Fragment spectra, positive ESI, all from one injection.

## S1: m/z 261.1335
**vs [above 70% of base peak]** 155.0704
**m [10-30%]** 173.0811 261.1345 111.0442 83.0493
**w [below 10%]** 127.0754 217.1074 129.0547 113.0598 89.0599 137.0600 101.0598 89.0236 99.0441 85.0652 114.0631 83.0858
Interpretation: Probably not a sample metabolite as such: magnesium adduct ion, MgC12H19N3O2+. Elutes at 508 s.

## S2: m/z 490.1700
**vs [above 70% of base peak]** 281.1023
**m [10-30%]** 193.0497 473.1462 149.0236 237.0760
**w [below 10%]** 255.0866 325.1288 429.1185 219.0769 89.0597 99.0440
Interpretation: Not annotated. Elutes at 512 s.

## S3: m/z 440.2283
**vs [above 70% of base peak]** 217.1073 [C10H17O5+] 209.1021 [C8H17O6+]
**s [30-70%]** 187.0966 [C9H15O4+] 249.1336 [C11H21O6+] 173.0811 [C8H13O4+]
**m [10-30%]** 161.0810 [C7H13O4+] 163.0966 [C7H15O4+] 155.0706 [C8H11O3+] 143.0706 [C7H11O3+] 147.0437 [C9H7O2+] 119.0493 [C8H7O+] 111.0443 [C6H7O2+] 323.1709 [C14H27O8+] 103.0390 [C4H7O3+] 89.0598 [C4H9O2+] 87.0441 [C4H7O2+] 115.0752 [C6H11O2+] 129.0545 [C6H9O3+]
**w [below 10%]** 191.0915 [C8H15O5+] 133.0862 [C6H13O3+] 99.0442 [C5H7O2+] 191.0700 [C11H11O3+]
Interpretation: Ion formula probably C22H34NO8+. Elutes at 526 s.

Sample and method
MS platform: Q Exactive
Run type: blank
Title: Moorea2021 Diel PearlJam Recharge
